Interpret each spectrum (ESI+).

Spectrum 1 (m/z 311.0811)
{[92.050, 38] [108.045, 413] [C6H6NO+] [126.063, 23] [127.051, 26] [141.052, 76] [154.060, 119] [C6H8N3O2+ (piece *Nc1cc(OC)nc(OC)n1)] [155.068, 71] [156.011, 449] [C6H6NO2S+ (piece *S(=O)(=O)c1ccc(N)cc1)] [156.077, 1000] [C6H10N3O2+ (piece *Nc1cc(OC)nc(OC)n1)] [157.014, 37] [157.079, 63] [158.006, 32] [173.058, 86] [218.022, 89] [C6H8N3O4S+ (piece *S(=O)(=O)Nc1cc(OC)nc(OC)n1)] [230.081, 46] [245.103, 138] [C12H13N4O2+ (loss of H2O2S)] [246.104, 29] [311.079, 199] [C12H15N4O4S+ precursor]}
Annotation: [M+H]+ of C12H14N4O4S, probably Sulfadimethoxine, COc1cc(NS(=O)(=O)c2ccc(N)cc2)nc(OC)n1. Eluted at 4.6 min.
Candidates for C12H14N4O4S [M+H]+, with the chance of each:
- 0.78 Sulfadimethoxine, COc1cc(NS(=O)(=O)c2ccc(N)cc2)nc(OC)n1
- 0.09 sulphamoprine, COc1cc(OC)nc(NS(=O)(=O)c2ccc(N)cc2)n1
- 0.05 Sulfadoxine, COc1ncnc(NS(=O)(=O)c2ccc(N)cc2)c1OC
- 0.08 something else

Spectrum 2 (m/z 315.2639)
{[155.144, 183] [C10H19O+ (loss of C7H16N2O2)] [156.149, 52] [212.201, 1000] [C13H26NO+ (loss of C4H9NO2)] [213.204, 152]}
Annotation: [M+H]+ of C17H34N2O3; best candidate, uncertain: 2-[3-(decanoylamino)propyl-dimethylazaniumyl]acetate, CCCCCCCCCC(=O)NCCC[N+](C)(C)CC(=O)[O-]. Eluted at 5.3 min.
Candidates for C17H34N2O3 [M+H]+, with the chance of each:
- 0.54 2-[3-(decanoylamino)propyl-dimethylazaniumyl]acetate, CCCCCCCCCC(=O)NCCC[N+](C)(C)CC(=O)[O-]
- 0.46 something else

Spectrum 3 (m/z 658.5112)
{[113.130, 69] [117.091, 74] [C6H13O2+] [131.071, 57] [C6H11O3+] [133.087, 1000] [134.089, 57] [141.164, 62] [C10H21+] [177.112, 680] [178.115, 55] [183.211, 166] [C13H27+] [221.139, 212] [C10H21O5+] [227.237, 116] [C15H31O+] [265.165, 91] [C12H25O6+] [271.262, 202] [C17H35O2+] [315.291, 151] [C19H39O3+] [459.277, 73] [C20H43O11+ (loss of C13H29N)] [641.483, 280] [C33H69O11+ (loss of NH3)] [642.483, 121] [C32H68NO11+ (loss of CH4)] [658.512, 215] [C33H72NO11+ precursor]}
Annotation: [M+NH4]+ of C33H68O11; a weak lead is C13-Alcohol-10-ethoxylate, CCCCCCCCCCCCCOCCOCCOCCOCCOCCOCCOCCOCCOCCOCCO or something close to it. Class: Organooxygen compounds. Eluted at 9.0 min.
Candidates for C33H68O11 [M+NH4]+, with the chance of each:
- 0.41 C13-Alcohol-10-ethoxylate, CCCCCCCCCCCCCOCCOCCOCCOCCOCCOCCOCCOCCOCCOCCO
- 0.04 CC(C)CCCCCCCCCCOCCOCCOCCOCCOCCOCCOCCOCCOCCOCCO
- 0.55 something else

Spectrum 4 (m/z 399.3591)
{[142.937, 26] [281.248, 28] [296.295, 1000] [C19H38NO+ (loss of C4H9NO2)] [297.298, 228]}
Annotation: [M+H]+ of C23H46N2O3; probably pendecamaine, CCCCCCCCCCCCCCCC(=O)NCCC[N+](C)(C)CC(=O)[O-] or a near isomer. Eluted at 7.7 min.
Candidates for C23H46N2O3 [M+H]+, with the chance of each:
- 0.80 pendecamaine, CCCCCCCCCCCCCCCC(=O)NCCC[N+](C)(C)CC(=O)[O-]
- 0.20 something else

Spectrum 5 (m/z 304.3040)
{[91.055, 259] [C7H7+] [92.058, 27] [212.239, 1000] [C14H30N+ (loss of C7H8)] [213.241, 138] [304.302, 508] [C21H38N+ precursor]}
Annotation: Best ion formula, uncertain: C21H38N+. Eluted at 7.5 min.

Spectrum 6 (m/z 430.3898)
{[311.295, 1000] [C20H39O2+ (loss of C5H13NO2)] [312.298, 195] [313.300, 28] [428.272, 29] [430.390, 114] [C25H52NO4+ precursor]}
Annotation: [M]+ of C25H52NO4; a weak lead is bis(2-hydroxyethyl)-methyl-(2-octadecanoyloxyethyl)azanium, CCCCCCCCCCCCCCCCCC(=O)OCC[N+](C)(CCO)CCO or something close to it. Eluted at 8.9 min.
Candidates, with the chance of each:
- 0.62 bis(2-hydroxyethyl)-methyl-(2-octadecanoyloxyethyl)azanium, CCCCCCCCCCCCCCCCCC(=O)OCC[N+](C)(CCO)CCO as [M]+
- 0.04 2-(2-prop-2-enoxyethoxy)ethyl octadecanoate, C=CCOCCOCCOC(=O)CCCCCCCCCCCCCCCCC as [M+NH4]+
- 0.03 2-[2-[2-(methylamino)ethoxy]ethoxy]ethyl octadecanoate, CCCCCCCCCCCCCCCCCC(=O)OCCOCCOCCNC as [M+H]+
- 0.31 something else

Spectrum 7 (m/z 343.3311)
{[255.232, 249] [C16H31O2+ (loss of C4H12N2)] [256.238, 37] [282.279, 1000] [C18H36NO+ (loss of C2H7NO)] [283.283, 149] [326.304, 123] [C20H40NO2+ (loss of NH3)] [327.307, 46]}
Annotation: Ion C20H43N2O2+, likely [M+H]+ of C20H42N2O2; structure open. Eluted at 7.5 min.
Candidates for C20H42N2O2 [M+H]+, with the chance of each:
- 0.30 N-[2-(2-hydroxyethylamino)ethyl]hexadecanamide, CCCCCCCCCCCCCCCC(=O)NCCNCCO
- 0.09 CCCCCCCCCCCCCCCC(=O)N(CCN)CCO (in silico)
- 0.61 something else

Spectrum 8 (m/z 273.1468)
{[111.067, 69] [C4H7N4+ (loss of C9H10N2O)] [113.071, 62] [C5H9N2O+ (loss of C8H8N4)] [119.060, 131] [C7H7N2+ (loss of C6H10N4O)] [130.096, 72] [144.056, 178] [C8H6N3+ (loss of C5H11N3O)] [155.092, 75] [C6H11N4O+ (loss of C7H6N2)] [161.082, 248] [C8H9N4+ (loss of C5H8N2O)] [162.086, 65] [170.070, 116] [C10H8N3+ (loss of C3H9N3O)] [187.096, 58] [C10H11N4+ (loss of C3H6N2O)] [188.096, 55] [229.119, 391] [C11H13N6+ (loss of C2H4O)] [230.120, 80] [231.122, 87] [273.147, 1000] [C13H17N6O+ precursor]}
Annotation: [M+H]+ of C13H16N6O, probably 6-morpholin-4-yl-2-N-phenyl-1,3,5-triazine-2,4-diamine, Nc1nc(Nc2ccccc2)nc(N2CCOCC2)n1. Eluted at 4.0 min.
Candidates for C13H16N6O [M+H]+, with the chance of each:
- 0.75 6-morpholin-4-yl-2-N-phenyl-1,3,5-triazine-2,4-diamine, Nc1nc(Nc2ccccc2)nc(N2CCOCC2)n1
- 0.25 something else

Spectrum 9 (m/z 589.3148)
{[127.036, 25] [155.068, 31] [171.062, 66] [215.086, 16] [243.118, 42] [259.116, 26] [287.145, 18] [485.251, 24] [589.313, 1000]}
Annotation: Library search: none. Tentative formulas, best first: C34H46NaO7+, score 0.17. Eluted at 8.1 min.

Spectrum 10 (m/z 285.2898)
{[109.101, 27] [183.173, 106] [C12H23O+ (loss of C5H14N2)] [240.231, 1000] [C15H30NO+ (loss of C2H7N)] [241.234, 120] [285.288, 94] [C17H37N2O+ precursor]}
Annotation: [M+H]+ of C17H36N2O; probably N-[3-(Dimethylamino)propyl]dodecanamide, CCCCCCCCCCCC(=O)NCCCN(C)C or a near isomer. Eluted at 6.1 min.
Candidates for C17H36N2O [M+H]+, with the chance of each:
- 0.90 N-[3-(Dimethylamino)propyl]dodecanamide, CCCCCCCCCCCC(=O)NCCCN(C)C
- 0.10 something else

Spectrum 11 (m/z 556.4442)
{[113.133, 56] [C8H17+] [117.090, 57] [C6H13O2+] [133.086, 1000] [134.089, 140] [169.195, 233] [C12H25+] [170.199, 74] [177.113, 698] [178.118, 110] [213.221, 114] [C14H29O+] [221.138, 146] [C10H21O5+] [239.148, 51] [C10H23O6+] [257.247, 200] [C16H33O2+] [283.177, 65] [C12H27O7+] [301.272, 102] [C18H37O3+] [302.275, 55] [371.225, 175] [C16H35O9+ (loss of C12H27N)] [539.415, 228] [C28H59O9+ (loss of NH3)] [540.422, 64]}
Annotation: [M+NH4]+ of C28H58O9; a weak lead is Octaethylene glycol monododecyl ether, CCCCCCCCCCCCOCCOCCOCCOCCOCCOCCOCCOCCO or something close to it. Eluted at 8.6 min.
Candidates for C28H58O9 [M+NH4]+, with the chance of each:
- 0.60 Octaethylene glycol monododecyl ether, CCCCCCCCCCCCOCCOCCOCCOCCOCCOCCOCCOCCO
- 0.40 something else

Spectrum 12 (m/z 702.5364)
{[111.115, 68] [C8H15+] [117.093, 125] [C6H13O2+] [127.148, 68] [C9H19+] [131.070, 75] [C6H11O3+] [133.086, 1000] [134.090, 102] [135.104, 66] [177.112, 762] [183.210, 228] [C13H27+] [221.139, 236] [C10H21O5+] [227.235, 92] [C15H31O+] [271.262, 202] [C17H35O2+] [272.267, 73] [315.287, 102] [C19H39O3+] [503.307, 141] [C22H47O12+ (loss of C13H29N)] [685.507, 201] [C35H73O12+ (loss of NH3)] [686.513, 77] [702.535, 409] [C35H76NO12+ precursor]}
Annotation: [M+NH4]+ of C35H72O12; a weak lead is CCCCCCCCCCCCCOCCOCCOCCOCCOCCOCCOCCOCCOCCOCCOCCO or something close to it. Eluted at 9.0 min.
Candidates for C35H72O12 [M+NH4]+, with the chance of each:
- 0.41 CCCCCCCCCCCCCOCCOCCOCCOCCOCCOCCOCCOCCOCCOCCOCCO
- 0.07 CC(C)CCCCCCCCCCOCCOCCOCCOCCOCCOCCOCCOCCOCCOCCOCCO
- 0.52 something else

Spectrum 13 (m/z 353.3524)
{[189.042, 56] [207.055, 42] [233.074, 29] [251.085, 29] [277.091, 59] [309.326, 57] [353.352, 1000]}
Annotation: Best ion formula, uncertain: C22H45N2O+. Eluted at 8.5 min.

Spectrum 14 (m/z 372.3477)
{[283.263, 1000] [C18H35O2+ (loss of C4H11NO)] [284.266, 123] [285.267, 22] [310.309, 35] [313.274, 52] [C19H37O3+ (loss of C3H9N)] [372.347, 119] [C22H46NO3+ precursor]}
Annotation: [M]+ of C22H46NO3; a weak lead is 2-hexadecanoyloxyethyl-(2-hydroxyethyl)-dimethylazanium, CCCCCCCCCCCCCCCC(=O)OCC[N+](C)(C)CCO or something close to it. Eluted at 8.3 min.
Candidates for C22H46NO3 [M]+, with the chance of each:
- 0.62 2-hexadecanoyloxyethyl-(2-hydroxyethyl)-dimethylazanium, CCCCCCCCCCCCCCCC(=O)OCC[N+](C)(C)CCO
- 0.38 something else

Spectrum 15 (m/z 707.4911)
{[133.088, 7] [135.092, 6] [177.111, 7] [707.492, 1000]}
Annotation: [M+Na]+ of C35H72O12; a weak lead is CCCCCCCCCCCCCOCCOCCOCCOCCOCCOCCOCCOCCOCCOCCOCCO or something close to it. Class: Organooxygen compounds. This ion alone may not settle the call. Eluted at 8.9 min.

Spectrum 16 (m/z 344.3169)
{[186.223, 38] [255.232, 1000] [C16H31O2+ (loss of C4H11NO)] [256.235, 155] [282.279, 854] [C18H36NO+ (loss of C2H6O2)] [283.282, 239] [284.281, 24] [285.241, 53] [C17H33O3+ (loss of C3H9N)] [326.304, 125] [C20H40NO2+ (loss of H2O)] [327.311, 39] [342.373, 47] [344.317, 80] [C20H42NO3+ precursor]}
Annotation: Best ion formula, uncertain: C20H42NO3+. Eluted at 7.5 min.

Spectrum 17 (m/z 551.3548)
{[127.038, 17] [C6H7O3+] [287.142, 20] [C21H19O+] [465.242, 32] [C25H37O8+ (loss of C6H14)] [551.356, 1000] [C31H51O8+ precursor]}
Annotation: Best ion formula, uncertain: C31H51O8+. A better scan would help confirm this. Eluted at 8.4 min.

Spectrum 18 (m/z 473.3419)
{[133.085, 141] [144.075, 96] [166.091, 63] [177.113, 128] [188.100, 49] [289.164, 66] [C12H26NaO6+ (loss of C12H24O)] [333.188, 123] [C14H30NaO7+ (loss of C10H20)] [375.204, 59] [377.215, 72] [463.246, 59] [473.344, 1000] [C24H50NaO7+ precursor]}
Annotation: Ion C24H50NaO7+, likely [M+Na]+ of C24H50O7; structure open. Class: Organooxygen compounds. This ion alone may not settle the call. Eluted at 8.8 min.

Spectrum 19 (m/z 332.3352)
{[91.055, 204] [C7H7+] [240.270, 1000] [C16H34N+ (loss of C7H8)] [241.273, 126] [332.333, 608] [C23H42N+ precursor]}
Annotation: [M]+ of C23H42N; a weak lead is dodecyl-[(4-ethylphenyl)methyl]-dimethylazanium, CCCCCCCCCCCC[N+](C)(C)Cc1ccc(CC)cc1 or something close to it. A better scan would help confirm this. Eluted at 8.3 min.
Candidates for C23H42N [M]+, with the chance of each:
- 0.51 dodecyl-[(4-ethylphenyl)methyl]-dimethylazanium, CCCCCCCCCCCC[N+](C)(C)Cc1ccc(CC)cc1
- 0.49 something else

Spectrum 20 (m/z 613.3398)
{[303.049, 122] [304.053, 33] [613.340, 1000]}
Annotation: The ion is C26H54NaO14+. This ion alone may not settle the call. Eluted at 3.9 min.

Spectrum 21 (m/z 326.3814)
{[184.207, 48] [C12H26N+ (loss of C10H22)] [186.223, 485] [C12H28N+ (loss of C10H20)] [187.226, 60] [326.381, 1000] [C22H48N+ precursor]}
Annotation: [M]+ of C22H48N; a weak lead is Didecyl-dimethylammonium, CCCCCCCCCC[N+](C)(C)CCCCCCCCCC or something close to it. A better scan would help confirm this. Eluted at 8.7 min.
Candidates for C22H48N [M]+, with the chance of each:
- 0.56 Didecyl-dimethylammonium, CCCCCCCCCC[N+](C)(C)CCCCCCCCCC
- 0.44 something else

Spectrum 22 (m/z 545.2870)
{[127.038, 103] [C6H7O3+] [139.071, 47] [156.075, 66] [215.091, 60] [C10H15O5+] [545.286, 1000] [C29H46KO7+ precursor]}
Annotation: Best ion formula, uncertain: C29H46KO7+. This ion alone may not settle the call. Eluted at 8.1 min.

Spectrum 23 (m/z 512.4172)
{[133.086, 1000] [134.089, 85] [169.195, 228] [C12H25+] [177.112, 816] [178.115, 98] [195.123, 80] [C8H19O5+] [213.222, 205] [C14H29O+] [221.137, 100] [C10H21O5+] [239.149, 86] [C10H23O6+] [257.247, 175] [C16H33O2+] [258.249, 75] [283.176, 87] [C12H27O7+] [301.272, 100] [327.199, 223] [C14H31O8+ (loss of C12H27N)] [328.204, 122] [451.364, 79] [C24H51O7+ (loss of C2H7NO)] [495.386, 425] [C26H55O8+ (loss of NH3)] [496.392, 96]}
Annotation: [M+NH4]+ of C26H54O8; a weak lead is Dodecylheptaglycol, CCCCCCCCCCCCOCCOCCOCCOCCOCCOCCOCCO or something close to it. Eluted at 8.6 min.
Candidates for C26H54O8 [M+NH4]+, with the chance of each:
- 0.64 Dodecylheptaglycol, CCCCCCCCCCCCOCCOCCOCCOCCOCCOCCOCCO
- 0.36 something else

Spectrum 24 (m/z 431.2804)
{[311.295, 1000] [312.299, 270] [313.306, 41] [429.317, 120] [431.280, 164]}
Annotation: The ion is C26H39O5+. A better scan would help confirm this. Eluted at 8.9 min.

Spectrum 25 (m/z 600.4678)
{[117.092, 89] [C6H13O2+] [133.086, 1000] [134.089, 54] [161.115, 65] [169.195, 174] [C12H25+] [175.096, 60] [C8H15O4+] [177.112, 765] [178.115, 99] [213.222, 183] [C14H29O+] [221.139, 180] [C10H21O5+] [222.142, 49] [257.248, 216] [C16H33O2+] [301.274, 140] [C18H37O3+] [302.276, 76] [415.254, 99] [C18H39O10+ (loss of C12H27N)] [583.436, 338] [C30H63O10+ (loss of NH3)] [584.444, 106] [600.465, 137] [C30H66NO10+ precursor]}
Annotation: [M+NH4]+ of C30H62O10; a weak lead is Polidocanol, CCCCCCCCCCCCOCCOCCOCCOCCOCCOCCOCCOCCOCCO or something close to it. Eluted at 8.5 min.
Candidates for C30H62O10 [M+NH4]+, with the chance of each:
- 0.58 Polidocanol, CCCCCCCCCCCCOCCOCCOCCOCCOCCOCCOCCOCCOCCO
- 0.42 something else

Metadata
Study organism: Homo sapiens
Mass spectrometer: maXis
This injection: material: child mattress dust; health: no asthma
Title: Mattress Dust
Accession: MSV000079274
